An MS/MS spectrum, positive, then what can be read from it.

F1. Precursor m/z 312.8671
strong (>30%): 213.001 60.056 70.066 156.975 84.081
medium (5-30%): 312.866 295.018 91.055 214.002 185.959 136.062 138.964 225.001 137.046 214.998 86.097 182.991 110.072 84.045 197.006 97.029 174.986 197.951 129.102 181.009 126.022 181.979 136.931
Low-mass fragments fit 110.072 C5H8N3+, 91.055 C7H7+, 86.097 C5H12N+, 84.081 C5H10N+, 84.045 C4H6NO+, 70.066 C4H8N+. Retention time: 0.4 min.

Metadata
Sample origin: Mus musculus
Mass spectrometer: Q Exactive
Material: heart slices
Extract: methanol-water (1:1)
Latitude and longitude as deposited: 35.19 N, 97.44 W
Method: C8 column, positive mode, Q Exactive
Title: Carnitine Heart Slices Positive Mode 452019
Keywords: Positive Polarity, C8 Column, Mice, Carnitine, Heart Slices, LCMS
